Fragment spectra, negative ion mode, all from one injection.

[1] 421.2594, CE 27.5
strong (>30%): 403.2488 421.2595 [precursor]
medium (5-30%): 83.0502 [C5H7O-] 125.0972 [C8H13O-] 171.1027 [C9H15O3-] 211.1340 [C12H19O3-] 233.1545 [C15H21O2-] 249.1496 [C15H21O3-]
weak (<5%): 59.0138 [C2H3O2-] 61.9882 69.0345 70.9305 85.0658 [C5H9O-] 97.0658 [C6H9O-] 109.0658 111.0812 [C7H11O-] 123.0818 134.0370 178.0268 185.1179 [C10H17O3-] 205.1593 209.1184 [C12H17O3-] 215.1442 [C15H19O-] 221.1548 [C14H21O2-] 231.1382 234.1578 251.1658 257.1756 331.2636 341.2484 359.2590 377.2708 [C23H37O4-] 385.2376 404.2522
Interpretation: Ion C24H37O6-, likely [M-H]- of C24H38O6; structure open. (p = 0.98).

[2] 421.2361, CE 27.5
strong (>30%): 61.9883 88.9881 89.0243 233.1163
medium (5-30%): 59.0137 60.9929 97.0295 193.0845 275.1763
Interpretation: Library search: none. Formula: undetermined. By mass alone: 97.0295 C5H5O2-, 89.0243 C3H5O3-, 59.0137 C2H3O2-. Commonly read as 89.0243 (lactate), though other structures fit.

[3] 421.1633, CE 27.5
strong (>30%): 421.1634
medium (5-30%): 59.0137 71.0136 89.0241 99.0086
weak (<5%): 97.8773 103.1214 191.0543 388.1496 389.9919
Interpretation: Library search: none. Formula: undetermined. By mass alone: 99.0086 C4H3O3-, 71.0136 C3H3O2-, 59.0137 C2H3O2-.

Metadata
Source given for the study: Boehmeria nivea
Mass spectrometer: Q Exactive
Project: Reference metabolome of Boehmeria nivea, several tissues, redundant spectra removed
